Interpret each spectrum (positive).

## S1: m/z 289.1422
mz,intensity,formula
109.1012,5,C8H13+ loss of C9H8O4
118.0862,10,
161.0597,100,C10H9O2+ loss of C7H12O2
173.0598,10,C11H9O2+ loss of C6H12O2
187.0752,9,C12H11O2+ loss of C5H10O2
193.0768,5,
224.9902,6,
243.1378,14,C16H19O2+ loss of CH2O2
243.2117,6,
289.1433,24,precursor
Result: [M+H]+ of C17H20O4; best candidate, uncertain: CC1(C(=O)O)CCCC2(C)c3ccc(O)cc3C(=O)CC12. Class: Prenol lipids. Elutes at 5.0 min.
Candidates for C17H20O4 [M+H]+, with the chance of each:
CC1(C(=O)O)CCCC2(C)c3ccc(O)cc3C(=O)CC12 (0.63)
CC1(C(=O)O)CCCC2(C)c3cc(O)ccc3C(=O)CC12 (in silico) (0.03)
something else (0.34)

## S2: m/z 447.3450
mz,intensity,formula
81.0699,90,C6H9+
93.0700,41,C7H9+
95.0856,41,C7H11+
109.1009,37,C8H13+
119.0857,42,C9H11+
121.1011,100,C9H13+
145.1014,35,C11H13+
159.1166,92,C12H15+
161.1320,38,C12H17+
337.2523,37,
Result: Likely formula C28H46O4 ([M+H]+, ion C28H47O4+). Class: Steroids and steroid derivatives. Elutes at 5.0 min.
Candidates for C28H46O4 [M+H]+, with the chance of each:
CC(C=CC(=O)OC(C)(C)C)C1CCC2C3C(O)CC4CC(O)CCC4(C)C3CCC12C (in silico) (0.12)
something else (0.88)

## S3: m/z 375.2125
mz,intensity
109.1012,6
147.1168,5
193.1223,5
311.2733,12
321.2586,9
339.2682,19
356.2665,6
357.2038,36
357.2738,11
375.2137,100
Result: Composition C20H32NaO5+; not identified further. Elutes at 5.2 min.

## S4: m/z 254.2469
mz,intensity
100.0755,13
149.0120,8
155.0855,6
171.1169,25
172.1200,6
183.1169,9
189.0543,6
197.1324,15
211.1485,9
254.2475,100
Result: Composition C16H32NO+; not identified further. This scan alone may not settle the call. Elutes at 5.5 min.

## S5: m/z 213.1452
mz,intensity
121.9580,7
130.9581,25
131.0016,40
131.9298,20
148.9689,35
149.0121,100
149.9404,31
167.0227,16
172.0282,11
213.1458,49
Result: Likely inorganic or metal-containing ion. This scan alone may not settle the call. Elutes at 5.1 min.

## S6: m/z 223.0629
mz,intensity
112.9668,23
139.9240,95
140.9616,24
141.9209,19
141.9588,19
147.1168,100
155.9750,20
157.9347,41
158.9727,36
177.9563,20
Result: Likely inorganic or metal-containing ion. This scan alone may not settle the call. Elutes at 5.6 min.

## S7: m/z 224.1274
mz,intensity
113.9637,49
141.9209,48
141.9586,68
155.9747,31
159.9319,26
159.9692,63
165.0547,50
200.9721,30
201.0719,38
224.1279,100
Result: Ion formula probably C12H18NO3+. This spectrum alone may not be enough to confirm it. Much of the strong signal is not assigned to this ion. Elutes at 5.4 min.

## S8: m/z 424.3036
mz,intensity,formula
235.1483,10,
245.1536,24,
253.1584,20,
271.1688,36,
285.1852,8,
297.1843,9,
317.2262,20,
335.2365,60,C24H31O+ loss of H11NO4
353.2469,100,C24H33O2+ loss of H9NO3
371.2581,32,C24H35O3+ loss of 2 H2O + NH3
Result: [M+NH4]+ of C24H38O5; best candidate, uncertain: 7-Ketodeoxycholic acid, CC(CCC(=O)O)C1CCC2C3C(=O)CC4CC(O)CCC4(C)C3CC(O)C12C. Class: Steroids and steroid derivatives. Elutes at 5.2 min.
Candidates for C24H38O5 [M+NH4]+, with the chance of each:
7-Ketodeoxycholic acid, CC(CCC(=O)O)C1CCC2C3C(=O)CC4CC(O)CCC4(C)C3CC(O)C12C (0.66)
something else (0.34)

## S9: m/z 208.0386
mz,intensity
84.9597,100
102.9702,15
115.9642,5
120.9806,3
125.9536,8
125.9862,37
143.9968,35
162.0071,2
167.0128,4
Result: Reads as calcium adduct ion (CaC7H10N3O2+). Elutes at 5.6 min.

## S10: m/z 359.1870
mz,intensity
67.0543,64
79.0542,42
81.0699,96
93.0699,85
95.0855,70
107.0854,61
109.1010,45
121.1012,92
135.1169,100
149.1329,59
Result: Fragments with one fitting formula: 149.1329 C11H17+, 135.1169 C10H15+, 121.1012 C9H13+, 109.1010 C8H13+, 107.0854 C8H11+, 95.0855 C7H11+, 93.0699 C7H9+, 81.0699 C6H9+, 79.0542 C6H7+, 67.0543 C5H7+. Formula candidates: C18H31O5S+ (100% of fragment height); C21H28ClN2O+ (96% of fragment height). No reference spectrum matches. Elutes at 5.1 min.

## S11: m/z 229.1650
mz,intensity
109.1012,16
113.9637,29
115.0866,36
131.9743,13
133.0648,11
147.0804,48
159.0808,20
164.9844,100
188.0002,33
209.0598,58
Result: Composition C10H21N4O2+; not identified further. This scan alone may not settle the call. Much of the strong signal is not assigned to this ion. Elutes at 4.9 min.

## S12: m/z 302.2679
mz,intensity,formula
88.0757,20,C4H10NO+
107.0856,12,C8H11+ loss of C9H25NO3
121.1013,13,C9H13+ loss of C8H23NO3
122.1044,11,
212.2377,8,C14H30N+ loss of C3H6O3
240.2315,37,C15H30NO+ loss of C2H6O2
241.2355,11,
242.2476,96,C15H32NO+ loss of C2H4O2
255.2078,12,
302.2689,100,precursor
Result: Ion formula probably C17H36NO3+. Elutes at 5.4 min.
Candidates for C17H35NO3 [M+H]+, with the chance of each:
3-[dodecyl(2-hydroxyethyl)amino]propanoic acid, CCCCCCCCCCCCN(CCO)CCC(=O)O (0.25)
something else (0.75)

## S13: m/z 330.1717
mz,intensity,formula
93.0699,21,C7H9+
107.0856,26,C8H11+
121.1013,40,C9H13+
126.0218,69,C2H8NO3S+
149.0958,21,C10H13O+ loss of C6H15NO3S
163.1481,58,C12H19+ loss of C4H9NO4S
187.1479,34,C14H19+ loss of C2H9NO4S
205.1584,100,C14H21O+ loss of C2H7NO3S
208.1689,30,C13H22NO+ loss of C3H6O3S
225.1310,22,C13H21OS+ loss of C3H7NO3
Result: A weak lead: FA 14:3 amide of taurine, C16H27NO4S, [M+H]+. Elutes at 4.9 min.

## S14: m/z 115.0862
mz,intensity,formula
56.0498,3,C3H6N+ loss of C2H5NO
58.0654,21,C3H8N+ loss of C2H3NO
87.0916,14,C4H11N2+ loss of CO
115.0865,100,precursor
Result: [M+H]+ of C5H10N2O; best candidate, uncertain: 1,3-Dimethyl-2-imidazolidinone, CN1CCN(C)C1=O. Elutes at 4.8 min.
Candidates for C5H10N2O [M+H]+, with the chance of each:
1,3-Dimethyl-2-imidazolidinone, CN1CCN(C)C1=O (0.68)
1-methylpiperazin-2-one, CN1CCNCC1=O (0.07)
something else (0.25)

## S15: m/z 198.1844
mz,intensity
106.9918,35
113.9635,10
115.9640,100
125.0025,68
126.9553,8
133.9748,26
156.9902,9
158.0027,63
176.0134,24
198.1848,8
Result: Ion formula probably C12H24NO+. Much of the strong signal is not assigned to this ion. Elutes at 4.9 min.

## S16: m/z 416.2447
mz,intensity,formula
71.0856,24,C5H11+
97.1012,16,C7H13+
99.0804,36,C6H11O+
122.0269,38,C3H8NO2S+
125.0960,30,C8H13O+
132.0113,21,C4H6NO2S+
161.1324,18,C12H17+
189.1120,40,C9H17O4+
230.1206,100,C11H20NO2S+ loss of C10H18O3
375.2143,19,
Result: Ion formula probably C21H38NO5S+. Elutes at 4.8 min.

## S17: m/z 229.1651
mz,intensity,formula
81.0699,38,C6H9+ loss of C4H12N4O2
83.0855,45,C6H11+ loss of C4H10N4O2
95.0855,100,C7H11+ loss of C3H10N4O2
97.1010,30,C7H13+ loss of C3H8N4O2
109.1011,67,C8H13+ loss of C2H8N4O2
115.0866,37,C5H11N2O+ loss of C5H10N2O
164.9846,66,
175.1480,55,
188.0001,29,
209.0599,51,
Result: Composition C10H21N4O2+; not identified further. This scan alone may not settle the call. Elutes at 5.4 min.
Candidates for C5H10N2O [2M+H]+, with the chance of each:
N-Nitrosopiperidine (NPIP), O=NN1CCCCC1 (0.15)
1,3-Dimethyl-2-imidazolidinone, CN1CCN(C)C1=O (0.06)
something else (0.79)

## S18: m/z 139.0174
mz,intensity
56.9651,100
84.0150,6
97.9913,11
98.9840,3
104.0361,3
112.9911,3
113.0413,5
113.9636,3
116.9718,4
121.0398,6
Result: Reads as calcium adduct ion (CaC4H7N2O+). Elutes at 5.2 min.

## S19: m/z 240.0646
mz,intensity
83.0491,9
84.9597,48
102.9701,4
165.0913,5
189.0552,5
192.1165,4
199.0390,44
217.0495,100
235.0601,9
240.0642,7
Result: Reads as calcium adduct ion (CaC8H14N3O3+). Elutes at 5.1 min.

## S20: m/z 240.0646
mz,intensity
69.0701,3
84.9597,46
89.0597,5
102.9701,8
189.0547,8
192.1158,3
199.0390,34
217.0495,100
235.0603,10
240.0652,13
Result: Reads as calcium adduct ion (CaC8H14N3O3+). Elutes at 5.5 min.

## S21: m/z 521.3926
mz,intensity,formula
84.0807,100,C5H10N+
130.0862,12,C6H12NO2+
147.1127,25,C6H15N2O2+
201.1634,6,C15H21+
339.2674,11,
422.3405,16,C29H44NO+ loss of CH9NO4
440.3514,6,C29H46NO2+ loss of CH7NO3
485.3728,98,C30H49N2O3+ loss of 2 H2O
503.3835,62,C30H51N2O4+ loss of H2O
521.3923,8,precursor
Result: [M+H]+ of C30H52N2O5; probably CC(CCC(=O)NCCCCC(N)C(=O)O)C1CCC2C3CCC4CC(O)CCC4(C)C3CC(O)C12C or a near isomer. Class: Steroids and steroid derivatives. Elutes at 4.8 min.
Candidates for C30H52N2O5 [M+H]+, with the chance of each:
Lys-CDCA, CC(CCC(=O)NC(CCCCN)C(=O)O)C1CCC2C3C(O)CC4CC(O)CCC4(C)C3CCC12C (0.05)
CC(CCC(=O)NCCCCC(N)C(=O)O)C1CCC2C3C(O)CC4CC(O)CCC4(C)C3CCC12C (in silico) (0.04)
CC(CCC(=O)NCCCCC(N)C(=O)O)C1CCC2C3CCC4CC(O)CCC4(C)C3CC(O)C12C (0.04)
CC(CCC(=O)NCCCCC(N)C(=O)O)C1CCC2C3CC(O)C4CC(O)CCC4(C)C3CCC12C (in silico) (0.04)
something else (0.83)

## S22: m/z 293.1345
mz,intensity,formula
93.0700,8,C7H9+
121.1007,6,C9H13+ loss of C5H9NaO5
149.0121,23,
187.1118,18,C13H15O+ loss of CH7NaO4
218.0917,30,C11H15NaO3+•
223.0992,7,
232.1036,9,
269.1894,8,
275.2006,8,
293.1368,100,precursor
Result: Likely formula C14H22O5 ([M+Na]+, ion C14H22NaO5+). This scan alone may not settle the call. Elutes at 5.1 min.

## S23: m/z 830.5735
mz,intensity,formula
245.1535,10,C16H21O2+
253.1584,6,C18H21O+
271.1689,24,C18H23O2+
285.1837,3,
297.1838,3,
317.2260,9,C24H29+
335.2365,36,C24H31O+
353.2470,100,C24H33O2+
371.2577,40,C24H35O3+
389.2681,26,C24H37O4+
Result: [2M+NH4]+ of C24H38O5; probably 3-Dehydrocholic acid, CC(CCC(=O)O)C1CCC2C3C(O)CC4CC(=O)CCC4(C)C3CC(O)C12C or a near isomer. Class: Steroids and steroid derivatives. Another ion of the same compound would help confirm this. Elutes at 5.2 min.

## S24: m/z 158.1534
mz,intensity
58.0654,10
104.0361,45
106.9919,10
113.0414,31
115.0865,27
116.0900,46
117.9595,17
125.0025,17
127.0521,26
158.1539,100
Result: Ion formula probably C9H20NO+. Much of the strong signal is not assigned to this ion. Elutes at 5.3 min.

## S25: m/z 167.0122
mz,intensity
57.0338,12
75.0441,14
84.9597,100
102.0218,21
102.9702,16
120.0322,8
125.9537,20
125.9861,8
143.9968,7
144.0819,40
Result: Reads as calcium adduct ion (CaC5H7N2O2+). Elutes at 5.4 min.

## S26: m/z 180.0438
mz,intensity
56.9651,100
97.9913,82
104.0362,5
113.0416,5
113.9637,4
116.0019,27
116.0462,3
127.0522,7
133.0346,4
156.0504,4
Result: Reads as calcium adduct ion (CaC6H10N3O+). Elutes at 5.1 min.

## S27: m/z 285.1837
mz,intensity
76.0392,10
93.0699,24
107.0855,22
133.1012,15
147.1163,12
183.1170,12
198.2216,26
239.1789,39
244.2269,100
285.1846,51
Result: Ion formula probably C19H25O2+. May be an in-source fragment. Elutes at 5.5 min.

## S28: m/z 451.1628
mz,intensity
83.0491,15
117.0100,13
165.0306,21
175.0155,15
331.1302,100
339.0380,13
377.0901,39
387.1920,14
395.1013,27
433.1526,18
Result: Precursor loses H2O to 433.1526, C4H8 to 395.1013. Formula candidates: C19H33O8P2+ (89% of fragment height); C24H29NaO5P+ (92% of fragment height). The first would be C19H32O8P2 as [M+H]+. If C19H33O8P2+: fragments: 433.1526 C19H31O7P2+, 395.1013 C15H25O8P2+, 377.0901 C15H23O7P2+, 339.0380 C11H17O8P2+, 175.0155 C6H8O4P+, 165.0306 C5H10O4P+, 83.0491 C5H7O+. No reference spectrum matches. Elutes at 5.5 min.

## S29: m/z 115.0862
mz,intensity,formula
56.0498,3,C3H6N+ loss of C2H5NO
58.0654,21,C3H8N+ loss of C2H3NO
87.0916,14,C4H11N2+ loss of CO
115.0865,100,precursor
Result: [M+H]+ of C5H10N2O; best candidate, uncertain: 1,3-Dimethyl-2-imidazolidinone, CN1CCN(C)C1=O. Elutes at 5.4 min.
Candidates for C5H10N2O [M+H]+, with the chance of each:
1,3-Dimethyl-2-imidazolidinone, CN1CCN(C)C1=O (0.68)
1-methylpiperazin-2-one, CN1CCNCC1=O (0.07)
something else (0.25)

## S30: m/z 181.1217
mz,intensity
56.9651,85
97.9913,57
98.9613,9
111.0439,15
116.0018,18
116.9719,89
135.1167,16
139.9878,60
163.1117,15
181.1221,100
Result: Composition C11H17O2+; not identified further. Much of the strong signal is not assigned to this ion. Elutes at 5.5 min.

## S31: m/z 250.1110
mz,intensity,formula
69.0699,10,C5H9+ loss of C6H7N5S
86.0964,3,
182.0495,100,C6H8N5S+ loss of C5H8
194.0496,15,C7H8N5S+ loss of C4H8
250.1118,42,precursor
Result: [M+H]+ of C11H15N5S; best candidate, uncertain: N-(3-methylbut-2-enyl)-2-methylsulfanyl-7H-purin-6-amine, CSc1nc(NCC=C(C)C)c2[nH]cnc2n1. Elutes at 4.9 min.
Candidates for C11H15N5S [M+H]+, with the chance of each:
N-(3-methylbut-2-enyl)-2-methylsulfanyl-7H-purin-6-amine, CSc1nc(NCC=C(C)C)c2[nH]cnc2n1 (0.61)
something else (0.39)

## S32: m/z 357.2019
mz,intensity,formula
81.0699,7,C6H9+
95.0854,7,C7H11+
121.1009,6,C9H13+
135.1169,8,C10H15+
147.1168,7,C11H15+
149.1325,8,C11H17+
161.1326,8,C12H17+ loss of C8H13NaO4
215.1794,6,C16H23+ loss of C4H7NaO4
339.1930,10,C20H28NaO3+ loss of H2O
357.2032,100,precursor
Result: Likely formula C20H30O4 ([M+Na]+, ion C20H30NaO4+). Elutes at 5.5 min.

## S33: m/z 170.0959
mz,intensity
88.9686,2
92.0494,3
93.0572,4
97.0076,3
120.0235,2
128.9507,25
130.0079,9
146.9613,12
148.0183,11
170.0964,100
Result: Ion formula probably C12H12N+. Elutes at 5.3 min.

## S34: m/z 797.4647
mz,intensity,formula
85.0284,24,C4H5O2+
95.0856,26,C7H11+
109.1013,31,C8H13+
141.0182,100,C6H5O4+
175.1481,21,C13H19+
177.1642,23,C13H21+
189.1638,24,C14H21+
203.1795,45,C15H23+
217.1954,30,C16H25+
423.3625,52,C30H47O+
Result: [M+H]+ of C42H68O14; a weak lead is Soyasaponin III, CC1(C)CC(O)C2(C)CCC3(C)C(=CCC4C5(C)CCC(OC6OC(C(=O)O)C(O)C(O)C6OC6OC(CO)C(O)C(O)C6O)C(C)(CO)C5CCC43C)C2C1 or something close to it. Elutes at 5.4 min.
Candidates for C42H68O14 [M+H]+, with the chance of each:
Soyasaponin III, CC1(C)CC(O)C2(C)CCC3(C)C(=CCC4C5(C)CCC(OC6OC(C(=O)O)C(O)C(O)C6OC6OC(CO)C(O)C(O)C6O)C(C)(CO)C5CCC43C)C2C1 (0.29)
something else (0.71)

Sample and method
Species: Nasua nasua
Acquired on: Q Exactive
Extract: 50% methanol
Method: LC-MS/MS, Q Exactive, DDA
Material: feces
Project: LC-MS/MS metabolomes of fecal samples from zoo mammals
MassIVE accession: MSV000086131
